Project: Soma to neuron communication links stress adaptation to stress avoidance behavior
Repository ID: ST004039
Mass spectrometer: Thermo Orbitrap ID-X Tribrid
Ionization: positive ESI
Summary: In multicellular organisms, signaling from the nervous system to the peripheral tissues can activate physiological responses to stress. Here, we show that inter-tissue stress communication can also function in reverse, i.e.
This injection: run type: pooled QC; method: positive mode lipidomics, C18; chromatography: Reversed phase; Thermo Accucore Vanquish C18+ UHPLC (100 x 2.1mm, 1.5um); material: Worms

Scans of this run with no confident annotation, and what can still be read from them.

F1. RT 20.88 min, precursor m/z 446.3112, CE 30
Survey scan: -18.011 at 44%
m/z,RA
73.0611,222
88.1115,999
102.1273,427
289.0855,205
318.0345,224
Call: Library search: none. Candidate ion formulas, none certain: C23H44NO7+ 0.33. Small ions: 102.1273 C6H16N+, 88.1115 C5H14N+.

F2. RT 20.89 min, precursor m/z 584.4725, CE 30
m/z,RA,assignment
88.1123,211,
89.0596,999,C4H9O2+
100.0009,163,
133.0855,978,C6H13O3+
177.1116,254,C8H17O4+
Call: Tentative composition C30H66NO9+. Estimated probability 0.72.

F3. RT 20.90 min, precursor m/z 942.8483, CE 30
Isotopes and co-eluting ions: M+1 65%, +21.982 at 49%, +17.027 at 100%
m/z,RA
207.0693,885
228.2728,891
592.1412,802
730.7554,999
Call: Tentative composition C60H112NO6+.

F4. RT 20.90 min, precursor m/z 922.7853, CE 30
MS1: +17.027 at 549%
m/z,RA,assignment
102.1276,999,
103.1308,358,
105.0697,178,C8H9+
107.0862,191,C8H11+
109.1011,209,C8H13+
131.0867,195,
201.1652,321,
325.2742,245,
353.3058,212,
603.5368,825,C42H69NO+•
Call: Tentative composition C59H104NO6+. Estimated probability 0.86.

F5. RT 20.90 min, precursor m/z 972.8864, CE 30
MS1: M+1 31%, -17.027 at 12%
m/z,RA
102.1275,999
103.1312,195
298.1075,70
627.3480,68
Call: Tentative composition C62H116NO6+. What was isolated is the M+2 isotope of that ion. Estimated probability 0.83.

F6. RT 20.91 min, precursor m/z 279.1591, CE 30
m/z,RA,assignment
144.1089,80,
145.0141,80,
149.0229,999,C8H5O3+
Call: C16H23O4+; most likely C16H22O4 as [M+H]+. No structure assigned. Estimated probability 0.79.
Candidates for C16H22O4 [M+H]+, with the chance of each: Dibutyl phthalate, CCCCOC(=O)c1ccccc1C(=O)OCCCC (26%) | Diisobutyl phthalate, CC(C)COC(=O)c1ccccc1C(=O)OCC(C)C (5%) | Octyl hydrogen phthalate, CCCCCCCCOC(=O)c1ccccc1C(=O)O (5%) | something else (64%)

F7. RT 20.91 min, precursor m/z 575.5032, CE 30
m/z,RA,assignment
67.0543,143,C5H7+
69.0699,220,C5H9+
81.0699,262,C6H9+
83.0857,223,C6H11+
95.0851,384,C7H11+
97.1009,214,C7H13+
109.1011,335,C8H13+
121.1010,300,C9H13+
135.1171,192,C10H15+
575.5042,999,C37H67O4+ (precursor)
Call: C37H67O4+; most likely C37H68O5 as [M+H-H2O]+. No structure assigned. Likely class: Glycerolipids. Estimated probability 0.88.

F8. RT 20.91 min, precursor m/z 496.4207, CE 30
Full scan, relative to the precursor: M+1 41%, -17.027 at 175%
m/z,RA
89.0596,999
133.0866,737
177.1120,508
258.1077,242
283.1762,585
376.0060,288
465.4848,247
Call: C26H58NO7+; most likely C26H54O7 as [M+NH4]+. No structure assigned. A better scan would help confirm this. Estimated probability 0.90.
Candidates for C26H54O7 [M+NH4]+, with the chance of each: 3,6,9,12,15,18-Hexaoxadotriacontan-1-ol, CCCCCCCCCCCCCCOCCOCCOCCOCCOCCOCCO (34%) | something else (66%)

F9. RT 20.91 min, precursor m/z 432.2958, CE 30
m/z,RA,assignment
79.0086,220,
88.1119,999,C5H14N+
102.1277,544,C6H16N+
120.0670,229,
210.0450,217,
359.6749,228,
Call: Tentative composition C22H42NO7+. A better scan would help confirm this. Estimated probability 0.71.

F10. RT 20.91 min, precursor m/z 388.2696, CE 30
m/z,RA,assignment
86.0274,175,
88.1120,999,C5H14N+
102.1276,654,C6H16N+
165.9085,191,
Call: Tentative composition C20H38NO6+. This ion alone may not settle the call. Estimated probability 0.58.

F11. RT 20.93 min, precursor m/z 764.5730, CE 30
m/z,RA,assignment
88.1123,88,C5H14N+
102.1275,999,C6H16N+
257.2035,36,
300.0952,40,
327.7898,32,
525.2312,44,
Call: Tentative composition C37H82NO14+. This ion alone may not settle the call. Estimated probability 0.60. The spectrum may be mixed.

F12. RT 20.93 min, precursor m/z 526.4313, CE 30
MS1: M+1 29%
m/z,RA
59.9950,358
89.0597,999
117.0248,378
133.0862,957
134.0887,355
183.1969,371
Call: Tentative composition C27H60NO8+. Estimated probability 0.55.

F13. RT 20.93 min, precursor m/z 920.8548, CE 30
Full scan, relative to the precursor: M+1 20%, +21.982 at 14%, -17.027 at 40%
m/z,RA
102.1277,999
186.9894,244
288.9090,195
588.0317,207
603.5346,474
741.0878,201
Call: Tentative composition C58H112NO6+. What was isolated is the M+2 isotope of that ion. Estimated probability 0.75.

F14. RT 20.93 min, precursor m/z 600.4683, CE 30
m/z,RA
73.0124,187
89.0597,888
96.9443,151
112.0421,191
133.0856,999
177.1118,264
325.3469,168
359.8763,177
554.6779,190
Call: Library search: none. Formula: undetermined. Small ions: 133.0856 C6H13O3+, 89.0597 C4H9O2+. Possible markers: 133.0856 (polyethylene glycol unit), 89.0597 (polyethylene glycol unit).

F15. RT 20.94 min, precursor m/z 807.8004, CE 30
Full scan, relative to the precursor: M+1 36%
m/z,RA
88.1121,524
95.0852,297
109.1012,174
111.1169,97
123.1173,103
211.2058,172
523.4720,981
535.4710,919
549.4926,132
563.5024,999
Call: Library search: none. Formula: undetermined. Small ions: 111.1169 C8H15+, 109.1012 C8H13+, 95.0852 C7H11+, 88.1121 C5H14N+.

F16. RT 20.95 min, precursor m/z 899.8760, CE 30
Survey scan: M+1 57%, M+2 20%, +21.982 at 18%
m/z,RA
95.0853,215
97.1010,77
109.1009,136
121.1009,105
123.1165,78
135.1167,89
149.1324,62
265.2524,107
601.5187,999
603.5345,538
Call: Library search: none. Formula: undetermined. Small ions: 149.1324 C11H17+, 135.1167 C10H15+, 123.1165 C9H15+, 121.1009 C9H13+, 109.1009 C8H13+, 97.1010 C7H13+, 95.0853 C7H11+.

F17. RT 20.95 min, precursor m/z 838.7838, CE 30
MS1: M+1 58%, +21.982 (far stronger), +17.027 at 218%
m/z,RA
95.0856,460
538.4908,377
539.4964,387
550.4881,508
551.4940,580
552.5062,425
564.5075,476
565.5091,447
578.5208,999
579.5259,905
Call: The ion is C52H104NO6+.

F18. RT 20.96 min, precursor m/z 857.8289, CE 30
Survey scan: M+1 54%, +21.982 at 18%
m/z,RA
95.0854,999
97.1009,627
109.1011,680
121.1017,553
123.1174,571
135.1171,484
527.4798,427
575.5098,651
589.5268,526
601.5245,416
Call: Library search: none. Formula: undetermined. Small ions: 135.1171 C10H15+, 109.1011 C8H13+, 97.1009 C7H13+, 95.0854 C7H11+.

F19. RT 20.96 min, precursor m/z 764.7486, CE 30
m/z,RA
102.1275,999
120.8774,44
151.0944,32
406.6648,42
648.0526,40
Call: Tentative composition C49H98NO4+. A better scan would help confirm this. Estimated probability 0.70. The spectrum may be mixed.

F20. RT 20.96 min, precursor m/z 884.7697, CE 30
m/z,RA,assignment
95.0854,877,C7H11+
109.1011,999,C8H13+
121.1010,577,C9H13+
231.0580,650,
602.5183,594,
Call: C56H102NO6+; most likely C56H98O6 as [M+NH4]+. No structure assigned. Likely class: Glycerolipids. Estimated probability 0.72. The spectrum may be mixed.

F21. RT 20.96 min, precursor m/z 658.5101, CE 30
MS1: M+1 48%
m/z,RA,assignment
88.1119,140,
89.0596,999,C4H9O2+
133.0857,639,C6H13O3+
177.1116,166,C8H17O4+
374.2478,145,
538.9506,150,
Call: C33H72NO11+; most likely C33H68O11 as [M+NH4]+. No structure assigned. Likely class: Organooxygen compounds. Estimated probability 0.76.
Candidates for C33H68O11 [M+NH4]+, with the chance of each: C13-Alcohol-10-ethoxylate, CCCCCCCCCCCCCOCCOCCOCCOCCOCCOCCOCCOCCOCCOCCO (23%) | CCCCCCCCCCCC(C)OCCOCCOCCOCCOCCOCCOCCOCCOCCOCCO (20%) | CC(C)CCCCCCCCCCOCCOCCOCCOCCOCCOCCOCCOCCOCCOCCO (5%) | something else (52%)

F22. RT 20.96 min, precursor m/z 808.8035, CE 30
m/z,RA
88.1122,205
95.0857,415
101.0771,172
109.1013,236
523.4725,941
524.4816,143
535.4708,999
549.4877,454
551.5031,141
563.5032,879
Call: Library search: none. Formula: undetermined. Small ions: 109.1013 C8H13+, 95.0857 C7H11+, 88.1122 C5H14N+.

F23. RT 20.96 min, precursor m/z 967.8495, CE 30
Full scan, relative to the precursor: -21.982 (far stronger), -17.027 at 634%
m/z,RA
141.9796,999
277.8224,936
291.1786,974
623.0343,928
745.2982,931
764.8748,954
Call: Tentative composition C62H112NO6+. What was isolated is the M+1 isotope of that ion.

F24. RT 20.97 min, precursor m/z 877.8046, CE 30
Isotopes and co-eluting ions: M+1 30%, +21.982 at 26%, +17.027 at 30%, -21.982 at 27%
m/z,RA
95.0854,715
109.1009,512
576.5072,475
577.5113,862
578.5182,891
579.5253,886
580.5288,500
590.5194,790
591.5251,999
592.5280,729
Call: The ion is C55H106NO6+. What was isolated is the M+1 isotope of that ion.

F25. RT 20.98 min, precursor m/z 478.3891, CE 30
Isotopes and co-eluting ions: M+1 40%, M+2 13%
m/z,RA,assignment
58.9277,25,
88.1119,999,C5H14N+
93.9428,21,
102.1278,30,
109.9296,23,
112.8893,23,
322.7161,23,
Call: Tentative composition C29H52NO4+. Estimated probability 0.81.

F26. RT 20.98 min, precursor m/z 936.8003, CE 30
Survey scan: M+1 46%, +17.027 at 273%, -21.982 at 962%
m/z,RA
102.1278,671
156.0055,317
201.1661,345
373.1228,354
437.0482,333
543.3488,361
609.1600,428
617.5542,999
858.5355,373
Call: Tentative composition C60H106NO6+.

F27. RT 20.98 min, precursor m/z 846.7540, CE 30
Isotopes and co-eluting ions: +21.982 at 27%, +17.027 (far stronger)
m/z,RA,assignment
95.0857,511,C7H11+
97.1014,260,C7H13+
109.1014,230,C8H13+
111.1167,233,C8H15+
135.1165,226,C10H15+
251.2364,173,C17H31O+
561.4890,999,
564.5054,418,
575.5111,322,
589.5205,231,
Call: The ion is C53H100NO6+. Estimated probability 0.99.

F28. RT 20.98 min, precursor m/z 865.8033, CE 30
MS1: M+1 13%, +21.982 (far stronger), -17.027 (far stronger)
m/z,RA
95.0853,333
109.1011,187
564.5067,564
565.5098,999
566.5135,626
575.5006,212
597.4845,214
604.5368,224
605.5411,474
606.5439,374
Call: Tentative composition C54H106NO6+. What was isolated is the M+1 isotope of that ion.

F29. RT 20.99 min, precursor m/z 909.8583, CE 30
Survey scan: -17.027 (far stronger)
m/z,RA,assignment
95.0855,632,C7H11+
102.1278,999,C6H16N+
121.1011,395,C9H13+
152.9791,309,
289.2532,802,
309.1347,363,
627.5406,916,
Call: Tentative composition C56H113N2O6+. This ion alone may not settle the call. Estimated probability 0.80.

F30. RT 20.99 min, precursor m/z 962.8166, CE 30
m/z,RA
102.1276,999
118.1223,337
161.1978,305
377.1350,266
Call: Tentative composition C62H108NO6+. Likely class: Glycerolipids. Estimated probability 0.88.
